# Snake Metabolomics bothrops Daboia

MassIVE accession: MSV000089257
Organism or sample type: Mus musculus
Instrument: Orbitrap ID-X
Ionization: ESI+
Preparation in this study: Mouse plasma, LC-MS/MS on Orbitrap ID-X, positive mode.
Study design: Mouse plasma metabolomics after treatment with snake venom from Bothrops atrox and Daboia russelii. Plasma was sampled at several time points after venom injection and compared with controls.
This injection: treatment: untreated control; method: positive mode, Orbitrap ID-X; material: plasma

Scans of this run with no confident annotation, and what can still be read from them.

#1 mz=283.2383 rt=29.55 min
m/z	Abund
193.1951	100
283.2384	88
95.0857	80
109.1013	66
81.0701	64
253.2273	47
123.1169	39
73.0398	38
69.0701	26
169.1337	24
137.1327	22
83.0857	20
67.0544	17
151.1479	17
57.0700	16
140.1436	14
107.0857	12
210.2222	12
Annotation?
C16H31N2O2+; most likely C16H30N2O2 as [M+H]+. No structure assigned.
Peak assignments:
m/z 57.0700 C4H9+
m/z 67.0544 C5H7+
m/z 69.0701 C5H9+
m/z 73.0398 C2H5N2O+
m/z 81.0701 C6H9+
m/z 83.0857 C6H11+
m/z 95.0857 C7H11+
m/z 107.0857 C8H11+
m/z 109.1013 C8H13+
m/z 123.1169 C9H15+
m/z 137.1327 C10H17+
m/z 140.1436 C9H18N+
m/z 151.1479 C11H19+
m/z 169.1337 C9H17N2O+
m/z 193.1951 C14H25+ (loss of C2H6N2O2)
m/z 210.2222 C14H28N+ (loss of C2H3NO2)
m/z 253.2273 C15H29N2O+ (loss of CH2O)
m/z 283.2384 C16H31N2O2+ precursor

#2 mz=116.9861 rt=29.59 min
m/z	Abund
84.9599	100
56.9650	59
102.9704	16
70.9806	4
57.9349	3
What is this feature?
Reads as inorganic or metal-containing ion.

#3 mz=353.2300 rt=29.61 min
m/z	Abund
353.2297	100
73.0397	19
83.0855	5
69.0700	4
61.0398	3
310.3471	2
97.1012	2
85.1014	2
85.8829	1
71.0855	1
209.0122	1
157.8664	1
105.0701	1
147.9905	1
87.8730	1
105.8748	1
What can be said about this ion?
No confident match or formula.

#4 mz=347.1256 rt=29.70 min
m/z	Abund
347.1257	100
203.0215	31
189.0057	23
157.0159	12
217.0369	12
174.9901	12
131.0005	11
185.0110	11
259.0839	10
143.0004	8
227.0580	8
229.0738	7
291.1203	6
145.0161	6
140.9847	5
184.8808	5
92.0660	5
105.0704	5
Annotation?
Composition C20H20NaO4+; not identified further. This ion alone may not settle the call.

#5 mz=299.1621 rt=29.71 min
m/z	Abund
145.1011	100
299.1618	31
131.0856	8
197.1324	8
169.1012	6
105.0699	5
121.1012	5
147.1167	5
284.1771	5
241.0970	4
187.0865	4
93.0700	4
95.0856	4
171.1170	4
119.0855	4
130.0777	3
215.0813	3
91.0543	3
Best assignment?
Best ion formula, uncertain: C17H24NaO3+. This ion alone may not settle the call.
Peak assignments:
m/z 105.0699 C8H9+
m/z 121.1012 C9H13+
m/z 131.0856 C10H11+
m/z 145.1011 C11H13+
m/z 147.1167 C11H15+
m/z 169.1012 C13H13+
m/z 197.1324 C15H17+
m/z 299.1618 C17H24NaO3+ precursor

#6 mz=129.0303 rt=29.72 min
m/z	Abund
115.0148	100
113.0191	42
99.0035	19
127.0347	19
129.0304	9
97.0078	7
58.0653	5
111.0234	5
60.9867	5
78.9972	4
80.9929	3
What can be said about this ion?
Reads as magnesium adduct ion (MgC6H5N2+).

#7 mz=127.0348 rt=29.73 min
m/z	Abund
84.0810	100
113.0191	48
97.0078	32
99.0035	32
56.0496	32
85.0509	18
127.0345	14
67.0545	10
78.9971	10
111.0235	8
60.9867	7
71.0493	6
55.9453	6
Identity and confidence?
Precursor loses C2H4 to 99.0035.

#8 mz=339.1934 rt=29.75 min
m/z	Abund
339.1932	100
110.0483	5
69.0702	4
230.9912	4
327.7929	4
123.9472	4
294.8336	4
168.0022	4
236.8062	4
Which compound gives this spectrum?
Best ion formula, uncertain: C20H28NaO3+. This scan alone may not settle the call.

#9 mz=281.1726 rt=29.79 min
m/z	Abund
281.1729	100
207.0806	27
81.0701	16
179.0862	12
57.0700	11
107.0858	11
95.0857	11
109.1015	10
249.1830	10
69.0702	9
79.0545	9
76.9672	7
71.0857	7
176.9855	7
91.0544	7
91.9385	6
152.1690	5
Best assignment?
Best ion formula, uncertain: C14H26NaO4+. This scan alone may not settle the call.
Structure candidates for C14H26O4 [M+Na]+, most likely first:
Tetradecanedioic acid, O=C(O)CCCCCCCCCCCCC(=O)O (24%)
other (76%)
Peak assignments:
m/z 57.0700 C4H9+
m/z 69.0702 C5H9+
m/z 71.0857 C5H11+
m/z 79.0545 C6H7+
m/z 81.0701 C6H9+
m/z 91.0544 C7H7+
m/z 95.0857 C7H11+
m/z 107.0858 C8H11+
m/z 109.1015 C8H13+
m/z 281.1729 C14H26NaO4+ precursor

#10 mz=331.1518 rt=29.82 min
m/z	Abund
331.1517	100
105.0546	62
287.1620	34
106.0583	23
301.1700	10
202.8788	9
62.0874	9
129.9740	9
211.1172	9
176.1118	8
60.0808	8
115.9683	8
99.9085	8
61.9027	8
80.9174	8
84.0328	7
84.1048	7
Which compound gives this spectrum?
Best ion formula, uncertain: C17H24NaO5+. This scan alone may not settle the call.

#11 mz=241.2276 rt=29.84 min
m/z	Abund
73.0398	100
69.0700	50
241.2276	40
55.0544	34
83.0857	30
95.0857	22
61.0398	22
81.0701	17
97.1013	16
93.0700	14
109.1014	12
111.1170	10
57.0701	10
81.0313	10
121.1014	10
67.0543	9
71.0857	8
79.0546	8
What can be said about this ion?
Best ion formula, uncertain: C14H29N2O+.
Peak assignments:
m/z 55.0544 C4H7+
m/z 57.0701 C4H9+
m/z 67.0543 C5H7+
m/z 69.0700 C5H9+
m/z 71.0857 C5H11+
m/z 73.0398 C2H5N2O+
m/z 79.0546 C6H7+
m/z 81.0701 C6H9+
m/z 83.0857 C6H11+
m/z 93.0700 C7H9+
m/z 95.0857 C7H11+
m/z 97.1013 C7H13+
m/z 109.1014 C8H13+
m/z 111.1170 C8H15+
m/z 121.1014 C9H13+
m/z 241.2276 C14H29N2O+ precursor

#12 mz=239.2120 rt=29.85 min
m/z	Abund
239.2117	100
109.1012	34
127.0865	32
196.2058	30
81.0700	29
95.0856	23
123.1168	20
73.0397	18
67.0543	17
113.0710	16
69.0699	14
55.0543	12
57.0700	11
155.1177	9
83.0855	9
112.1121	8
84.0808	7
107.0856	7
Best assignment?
Precursor loses HNCO to 196.2058. Candidate ion formulas, none certain: C14H27N2O+ (score 0.72, explains 100%). Top candidate: [M+H]+ of C14H26N2O. If C14H27N2O+: assigned ions: 196.2058 C13H26N+, 155.1177 C8H15N2O+, 127.0865 C6H11N2O+, 123.1168 C9H15+, 113.0710 C5H9N2O+, 112.1121 C7H14N+, 109.1012 C8H13+, 107.0856 C8H11+, 95.0856 C7H11+, 84.0808 C5H10N+, 83.0855 C6H11+, 81.0700 C6H9+, 73.0397 C2H5N2O+, 69.0699 C5H9+, 67.0543 C5H7+, 57.0700 C4H9+, 55.0543 C4H7+.

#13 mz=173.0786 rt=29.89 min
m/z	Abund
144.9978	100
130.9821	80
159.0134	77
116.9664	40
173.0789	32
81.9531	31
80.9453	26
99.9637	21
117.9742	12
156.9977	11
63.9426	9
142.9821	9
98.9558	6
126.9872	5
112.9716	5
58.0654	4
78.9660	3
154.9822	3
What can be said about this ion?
Best ion formula, uncertain: C6H14NaO4+. Some main peaks are unassigned, so the spectrum may be mixed.

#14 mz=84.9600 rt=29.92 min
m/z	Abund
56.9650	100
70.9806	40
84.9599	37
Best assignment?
Reads as calcium adduct ion (CaCHO2+).

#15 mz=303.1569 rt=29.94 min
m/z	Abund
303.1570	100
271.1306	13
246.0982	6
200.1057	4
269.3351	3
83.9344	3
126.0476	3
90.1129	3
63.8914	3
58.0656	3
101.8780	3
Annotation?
Best ion formula, uncertain: C16H24NaO4+. This scan alone may not settle the call.
